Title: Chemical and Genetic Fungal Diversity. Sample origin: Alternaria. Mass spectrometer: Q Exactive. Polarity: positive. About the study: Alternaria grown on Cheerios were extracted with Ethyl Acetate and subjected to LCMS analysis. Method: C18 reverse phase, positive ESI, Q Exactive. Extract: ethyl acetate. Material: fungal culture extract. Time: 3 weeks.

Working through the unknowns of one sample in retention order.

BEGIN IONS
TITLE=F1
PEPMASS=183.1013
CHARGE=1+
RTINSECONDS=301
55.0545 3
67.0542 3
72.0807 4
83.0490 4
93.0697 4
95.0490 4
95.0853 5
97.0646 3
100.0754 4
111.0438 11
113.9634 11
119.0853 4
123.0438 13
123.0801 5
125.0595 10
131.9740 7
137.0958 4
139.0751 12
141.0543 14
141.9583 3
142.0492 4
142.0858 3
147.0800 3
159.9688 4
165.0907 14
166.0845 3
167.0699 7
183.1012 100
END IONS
C10H15O3+; most likely C10H14O3 as [M+H]+. No structure assigned. (p = 0.90).
Peak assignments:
  55.0545 C4H7+
  67.0542 C5H7+
  83.0490 C5H7O+
  93.0697 C7H9+ (C3H6O3 lost)
  95.0490 C6H7O+ (C4H8O2 lost)
  95.0853 C7H11+ (C3H4O3 lost)
  97.0646 C6H9O+ (C4H6O2 lost)
  111.0438 C6H7O2+ (C4H8O lost)
  119.0853 C9H11+ (CH2O2 + H2O lost)
  123.0438 C7H7O2+ (C3H8O lost)
  123.0801 C8H11O+ (C2H4O2 lost)
  125.0595 C7H9O2+ (C3H6O lost)
  137.0958 C9H13O+ (CH2O2 lost)
  139.0751 C8H11O2+ (C2H4O lost)
  141.0543 C7H9O3+ (C3H6 lost)
  147.0800 C10H11O+ (2 H2O lost)
  165.0907 C10H13O2+ (H2O lost)
  167.0699 C9H11O3+ (CH4 lost)
  183.1012 C10H15O3+ precursor

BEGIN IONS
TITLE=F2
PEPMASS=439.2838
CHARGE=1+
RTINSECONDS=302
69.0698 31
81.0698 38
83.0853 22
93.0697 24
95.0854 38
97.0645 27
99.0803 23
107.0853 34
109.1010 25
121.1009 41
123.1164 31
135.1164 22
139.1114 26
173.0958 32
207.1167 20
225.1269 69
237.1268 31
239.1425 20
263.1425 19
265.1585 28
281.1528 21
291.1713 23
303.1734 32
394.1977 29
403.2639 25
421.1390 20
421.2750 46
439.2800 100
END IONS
Neutral losses: 2 H2O to 403.2639. Low-mass fragments fit 139.1114 C9H15O+, 135.1164 C10H15+, 123.1164 C9H15+, 109.1010 C8H13+, 107.0853 C8H11+, 99.0803 C6H11O+, 97.0645 C6H9O+, 95.0854 C7H11+, 93.0697 C7H9+, 83.0853 C6H11+, 81.0698 C6H9+, 69.0698 C5H9+.

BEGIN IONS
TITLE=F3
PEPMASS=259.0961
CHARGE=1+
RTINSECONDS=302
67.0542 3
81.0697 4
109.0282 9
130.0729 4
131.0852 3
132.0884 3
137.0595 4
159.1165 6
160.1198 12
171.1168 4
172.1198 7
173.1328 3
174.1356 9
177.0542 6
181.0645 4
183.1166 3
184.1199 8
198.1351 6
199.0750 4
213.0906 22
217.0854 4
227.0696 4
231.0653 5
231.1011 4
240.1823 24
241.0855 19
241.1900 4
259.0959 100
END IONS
The ion is C15H15O4+. (p = 0.98).
Peak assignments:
  67.0542 C5H7+
  81.0697 C6H9+
  109.0282 C6H5O2+
  131.0852 C10H11+
  137.0595 C8H9O2+
  159.1165 C12H15+ (C3O4 lost)
  171.1168 C13H15+ (C2O4 lost)
  177.0542 C10H9O3+ (C5H6O lost)
  181.0645 C13H9O+ (C2H6O3 lost)
  199.0750 C13H11O2+ (C2H4O2 lost)
  213.0906 C14H13O2+ (CH2O2 lost)
  217.0854 C13H13O3+ (C2H2O lost)
  227.0696 C14H11O3+ (CH4O lost)
  231.0653 C13H11O4+ (C2H4 lost)
  231.1011 C14H15O3+ (CO lost)
  241.0855 C15H13O3+ (H2O lost)
  259.0959 C15H15O4+ precursor
Candidates, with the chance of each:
  Lactucin, C=C1C(=O)OC2C3C(CO)=CC(=O)C3=C(C)CC(O)C12 as [M+H-H2O]+ 0.26
  CCC1OC(=O)c2c1ccc1c2OC(=C(C)C)C1=O as [M+H]+ 0.04
  Thespesone, CC1=C(O)c2c(c(C)cc3c2C(C)CO3)C(=O)C1=O as [M+H]+ 0.04
  something else 0.66

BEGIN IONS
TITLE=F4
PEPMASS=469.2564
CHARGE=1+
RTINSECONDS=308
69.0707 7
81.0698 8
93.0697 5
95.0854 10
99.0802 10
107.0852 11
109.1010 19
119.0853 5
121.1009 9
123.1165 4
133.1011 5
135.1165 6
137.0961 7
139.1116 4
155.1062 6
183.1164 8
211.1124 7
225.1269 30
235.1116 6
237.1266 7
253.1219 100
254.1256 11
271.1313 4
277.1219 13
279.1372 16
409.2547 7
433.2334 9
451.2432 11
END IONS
Ion formula probably C28H37O6+. (p = 0.87).
Peak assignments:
  69.0707 C5H9+
  81.0698 C6H9+
  93.0697 C7H9+
  95.0854 C7H11+
  99.0802 C6H11O+
  107.0852 C8H11+
  109.1010 C8H13+
  119.0853 C9H11+
  123.1165 C9H15+
  133.1011 C10H13+
  135.1165 C10H15+
  137.0961 C9H13O+
  139.1116 C9H15O+
  155.1062 C9H15O2+
  183.1164 C14H15+
  225.1269 C16H17O+
  235.1116 C17H15O+
  237.1266 C17H17O+
  253.1219 C17H17O2+
  277.1219 C19H17O2+
  279.1372 C19H19O2+

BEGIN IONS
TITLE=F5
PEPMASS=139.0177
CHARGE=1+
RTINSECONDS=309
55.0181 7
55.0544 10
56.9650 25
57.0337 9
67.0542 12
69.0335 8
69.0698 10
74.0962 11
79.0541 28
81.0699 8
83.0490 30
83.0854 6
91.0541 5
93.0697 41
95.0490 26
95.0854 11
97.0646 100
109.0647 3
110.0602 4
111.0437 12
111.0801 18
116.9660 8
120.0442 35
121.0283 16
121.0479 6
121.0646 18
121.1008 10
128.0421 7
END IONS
Probably not a sample metabolite as such: calcium adduct ion, CaC4H7N2O+. This scan alone may not settle the call. (p = 0.77)

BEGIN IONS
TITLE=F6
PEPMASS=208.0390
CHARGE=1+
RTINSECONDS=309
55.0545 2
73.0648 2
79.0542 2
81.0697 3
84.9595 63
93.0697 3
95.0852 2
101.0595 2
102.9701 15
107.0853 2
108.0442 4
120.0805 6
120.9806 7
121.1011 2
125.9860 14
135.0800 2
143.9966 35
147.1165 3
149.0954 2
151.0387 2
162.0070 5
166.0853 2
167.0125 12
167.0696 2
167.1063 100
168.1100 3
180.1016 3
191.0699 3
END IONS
Probably not a sample metabolite as such: calcium adduct ion, CaC7H10N3O2+. (p = 0.53)

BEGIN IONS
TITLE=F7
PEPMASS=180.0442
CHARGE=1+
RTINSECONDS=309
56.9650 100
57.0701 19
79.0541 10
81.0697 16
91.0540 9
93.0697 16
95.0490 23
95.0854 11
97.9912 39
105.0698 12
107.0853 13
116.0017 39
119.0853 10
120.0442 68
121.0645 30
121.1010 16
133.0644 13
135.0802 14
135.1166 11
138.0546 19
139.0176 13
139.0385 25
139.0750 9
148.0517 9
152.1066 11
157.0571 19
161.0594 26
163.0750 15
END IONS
Low-mass fragments fit 105.0698 C8H9+, 57.0701 C4H9+.

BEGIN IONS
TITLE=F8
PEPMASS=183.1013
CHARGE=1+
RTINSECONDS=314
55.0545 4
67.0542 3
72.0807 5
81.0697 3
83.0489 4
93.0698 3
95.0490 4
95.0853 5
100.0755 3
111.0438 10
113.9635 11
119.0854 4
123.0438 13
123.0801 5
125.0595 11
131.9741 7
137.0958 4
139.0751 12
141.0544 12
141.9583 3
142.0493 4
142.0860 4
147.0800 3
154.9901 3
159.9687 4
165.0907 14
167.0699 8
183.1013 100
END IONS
C10H15O3+; most likely C10H14O3 as [M+H]+. No structure assigned. (p = 0.89).
Peak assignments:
  55.0545 C4H7+
  67.0542 C5H7+
  81.0697 C6H9+
  83.0489 C5H7O+
  93.0698 C7H9+ (C3H6O3 lost)
  95.0490 C6H7O+ (C4H8O2 lost)
  95.0853 C7H11+ (C3H4O3 lost)
  111.0438 C6H7O2+ (C4H8O lost)
  119.0854 C9H11+ (CH2O2 + H2O lost)
  123.0438 C7H7O2+ (C3H8O lost)
  123.0801 C8H11O+ (C2H4O2 lost)
  125.0595 C7H9O2+ (C3H6O lost)
  137.0958 C9H13O+ (CH2O2 lost)
  139.0751 C8H11O2+ (C2H4O lost)
  141.0544 C7H9O3+ (C3H6 lost)
  147.0800 C10H11O+ (2 H2O lost)
  165.0907 C10H13O2+ (H2O lost)
  167.0699 C9H11O3+ (CH4 lost)
  183.1013 C10H15O3+ precursor

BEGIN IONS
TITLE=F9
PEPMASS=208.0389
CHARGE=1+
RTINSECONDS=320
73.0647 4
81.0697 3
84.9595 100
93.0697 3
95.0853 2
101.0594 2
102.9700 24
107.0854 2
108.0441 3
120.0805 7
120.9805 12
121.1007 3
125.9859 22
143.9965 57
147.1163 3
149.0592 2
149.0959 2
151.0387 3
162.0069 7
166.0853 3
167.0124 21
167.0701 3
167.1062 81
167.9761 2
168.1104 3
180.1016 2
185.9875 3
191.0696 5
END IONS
Probably not a sample metabolite as such: calcium adduct ion, CaC7H10N3O2+. (p = 0.53)

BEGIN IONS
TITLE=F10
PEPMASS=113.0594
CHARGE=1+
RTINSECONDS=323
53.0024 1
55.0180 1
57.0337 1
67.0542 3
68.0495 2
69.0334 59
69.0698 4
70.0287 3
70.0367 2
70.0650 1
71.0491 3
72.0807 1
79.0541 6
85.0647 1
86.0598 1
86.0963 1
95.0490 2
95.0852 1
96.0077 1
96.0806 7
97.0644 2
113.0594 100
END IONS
[M+H-H2O]+ of C6H10O3; best candidate, uncertain: (Hydroxyethyl)methacrylate, C=C(C)C(=O)OCCO. (p = 0.67).
Peak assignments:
  67.0542 C5H7+ (CH2O2 lost)
  69.0334 C4H5O+ (C2H4O lost)
  69.0698 C5H9+ (CO2 lost)
  71.0491 C4H7O+ (C2H2O lost)
  113.0594 C6H9O2+ precursor
Candidates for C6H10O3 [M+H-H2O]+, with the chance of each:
  (Hydroxyethyl)methacrylate, C=C(C)C(=O)OCCO 0.67
  something else 0.33

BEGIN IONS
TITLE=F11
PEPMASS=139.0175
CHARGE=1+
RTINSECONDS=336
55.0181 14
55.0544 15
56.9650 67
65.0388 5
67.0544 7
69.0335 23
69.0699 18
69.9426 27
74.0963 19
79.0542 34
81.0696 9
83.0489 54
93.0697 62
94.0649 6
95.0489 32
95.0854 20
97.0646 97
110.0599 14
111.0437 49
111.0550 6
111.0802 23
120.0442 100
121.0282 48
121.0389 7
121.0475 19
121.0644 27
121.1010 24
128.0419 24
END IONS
Probably not a sample metabolite as such: calcium adduct ion, CaC4H7N2O+. This scan alone may not settle the call. (p = 0.77)

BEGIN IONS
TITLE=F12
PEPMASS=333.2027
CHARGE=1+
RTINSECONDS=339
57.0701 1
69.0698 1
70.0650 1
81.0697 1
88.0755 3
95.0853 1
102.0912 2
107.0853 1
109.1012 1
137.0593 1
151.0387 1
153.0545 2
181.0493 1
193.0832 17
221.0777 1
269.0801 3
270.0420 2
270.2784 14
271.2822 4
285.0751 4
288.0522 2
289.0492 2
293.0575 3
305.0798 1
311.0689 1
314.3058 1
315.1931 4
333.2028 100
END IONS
The ion is C18H30NaO4+. This ion alone may not settle the call.

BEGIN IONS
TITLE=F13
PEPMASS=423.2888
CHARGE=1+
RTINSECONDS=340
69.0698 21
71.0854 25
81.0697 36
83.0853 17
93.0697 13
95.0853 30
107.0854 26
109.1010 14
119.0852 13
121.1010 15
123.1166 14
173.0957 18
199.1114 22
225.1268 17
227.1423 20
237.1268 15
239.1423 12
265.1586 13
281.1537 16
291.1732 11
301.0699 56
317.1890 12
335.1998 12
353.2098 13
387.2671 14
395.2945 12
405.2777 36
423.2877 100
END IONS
The ion is C28H39O3+. (p = 1.00).
Peak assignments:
  69.0698 C5H9+
  71.0854 C5H11+
  81.0697 C6H9+
  83.0853 C6H11+
  93.0697 C7H9+
  95.0853 C7H11+
  107.0854 C8H11+
  109.1010 C8H13+
  119.0852 C9H11+
  123.1166 C9H15+
  173.0957 C12H13O+
  199.1114 C14H15O+
  225.1268 C16H17O+
  227.1423 C16H19O+
  237.1268 C17H17O+
  239.1423 C17H19O+
  265.1586 C19H21O+
  281.1537 C19H21O2+
  291.1732 C21H23O+
  335.1998 C23H27O2+ (C5H12O lost)
  353.2098 C23H29O3+ (C5H10 lost)
  387.2671 C28H35O+ (2 H2O lost)
  395.2945 C27H39O2+ (CO lost)
  405.2777 C28H37O2+ (H2O lost)
  423.2877 C28H39O3+ precursor

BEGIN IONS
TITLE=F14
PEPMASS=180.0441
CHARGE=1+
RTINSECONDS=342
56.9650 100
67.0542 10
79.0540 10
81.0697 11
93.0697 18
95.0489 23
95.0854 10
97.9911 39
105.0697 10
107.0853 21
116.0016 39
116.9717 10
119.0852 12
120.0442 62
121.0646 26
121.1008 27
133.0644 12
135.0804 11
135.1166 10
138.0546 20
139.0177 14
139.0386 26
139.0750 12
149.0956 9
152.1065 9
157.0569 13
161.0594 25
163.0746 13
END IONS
Low-mass fragments fit 105.0697 C8H9+, 67.0542 C5H7+.

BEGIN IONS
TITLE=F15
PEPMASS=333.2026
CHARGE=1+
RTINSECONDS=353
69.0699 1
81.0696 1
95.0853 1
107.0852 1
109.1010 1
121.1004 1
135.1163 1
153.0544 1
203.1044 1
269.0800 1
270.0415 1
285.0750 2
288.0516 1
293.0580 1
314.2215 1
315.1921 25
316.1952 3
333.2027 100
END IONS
C18H30NaO4+; most likely C18H30O4 as [M+Na]+. No structure assigned. (p = 0.87).
Peak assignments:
  95.0853 C7H11+
  315.1921 C18H28NaO3+ (H2O lost)
  333.2027 C18H30NaO4+ precursor

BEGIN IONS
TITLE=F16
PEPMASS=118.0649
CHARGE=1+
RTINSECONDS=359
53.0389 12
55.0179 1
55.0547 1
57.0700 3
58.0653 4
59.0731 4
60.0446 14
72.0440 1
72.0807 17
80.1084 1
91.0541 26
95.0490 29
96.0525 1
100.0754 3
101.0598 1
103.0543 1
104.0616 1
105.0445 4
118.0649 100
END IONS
Ion formula probably C8H8N+.

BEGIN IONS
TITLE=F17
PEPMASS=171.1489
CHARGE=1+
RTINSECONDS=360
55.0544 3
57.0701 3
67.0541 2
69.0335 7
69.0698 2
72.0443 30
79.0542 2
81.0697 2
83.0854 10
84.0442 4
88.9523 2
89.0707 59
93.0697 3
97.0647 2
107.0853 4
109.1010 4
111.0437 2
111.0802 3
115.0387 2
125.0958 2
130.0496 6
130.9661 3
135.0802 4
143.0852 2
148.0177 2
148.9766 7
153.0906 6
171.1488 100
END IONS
[M+H]+ of C9H18N2O; best candidate, uncertain: 3-Cyclohexyl-1,1-dimethylurea, CN(C)C(=O)NC1CCCCC1. (p = 0.60).
Peak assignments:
  55.0544 C4H7+
  57.0701 C4H9+
  69.0335 C4H5O+
  72.0443 C3H6NO+ (C6H13N lost)
  83.0854 C6H11+ (C3H8N2O lost)
  84.0442 C4H6NO+ (C5H13N lost)
  89.0707 C3H9N2O+ (C6H10 lost)
  93.0697 C7H9+ (C2H10N2O lost)
  107.0853 C8H11+ (CH8N2O lost)
  109.1010 C8H13+ (CH6N2O lost)
  111.0802 C7H11O+ (C2H8N2 lost)
  171.1488 C9H19N2O+ precursor
Candidates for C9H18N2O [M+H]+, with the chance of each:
  3-Cyclohexyl-1,1-dimethylurea, CN(C)C(=O)NC1CCCCC1 0.60
  something else 0.40

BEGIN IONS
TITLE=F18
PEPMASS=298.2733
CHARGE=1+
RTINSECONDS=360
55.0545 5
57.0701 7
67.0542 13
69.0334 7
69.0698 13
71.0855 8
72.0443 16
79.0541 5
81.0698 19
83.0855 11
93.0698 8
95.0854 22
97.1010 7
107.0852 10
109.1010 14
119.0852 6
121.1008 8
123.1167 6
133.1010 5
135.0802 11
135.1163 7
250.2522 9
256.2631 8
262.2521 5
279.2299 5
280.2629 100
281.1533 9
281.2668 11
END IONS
C18H36NO2+; most likely C18H35NO2 as [M+H]+. No structure assigned. (p = 0.84).
Peak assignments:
  55.0545 C4H7+
  57.0701 C4H9+
  67.0542 C5H7+
  69.0334 C4H5O+
  69.0698 C5H9+
  71.0855 C5H11+
  72.0443 C3H6NO+
  79.0541 C6H7+
  81.0698 C6H9+
  83.0855 C6H11+
  93.0698 C7H9+
  95.0854 C7H11+
  97.1010 C7H13+
  107.0852 C8H11+
  109.1010 C8H13+
  119.0852 C9H11+
  123.1167 C9H15+
  133.1010 C10H13+
  135.0802 C9H11O+
  135.1163 C10H15+
  250.2522 C17H32N+ (CH4O2 lost)
  256.2631 C16H34NO+ (C2H2O lost)
  262.2521 C18H32N+ (2 H2O lost)
  280.2629 C18H34NO+ (H2O lost)

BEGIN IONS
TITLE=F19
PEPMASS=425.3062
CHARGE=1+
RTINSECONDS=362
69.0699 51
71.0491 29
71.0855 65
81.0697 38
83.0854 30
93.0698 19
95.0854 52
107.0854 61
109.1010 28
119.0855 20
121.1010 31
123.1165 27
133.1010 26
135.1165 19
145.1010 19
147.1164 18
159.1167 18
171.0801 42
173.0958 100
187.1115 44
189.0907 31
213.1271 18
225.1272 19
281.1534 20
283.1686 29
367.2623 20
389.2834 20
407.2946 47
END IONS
Low-mass fragments fit 159.1167 C12H15+, 147.1164 C11H15+, 145.1010 C11H13+, 135.1165 C10H15+, 133.1010 C10H13+, 123.1165 C9H15+, 119.0855 C9H11+, 109.1010 C8H13+, 107.0854 C8H11+, 95.0854 C7H11+, 93.0698 C7H9+, 83.0854 C6H11+, 81.0697 C6H9+, 71.0855 C5H11+, 71.0491 C4H7O+, 69.0699 C5H9+.
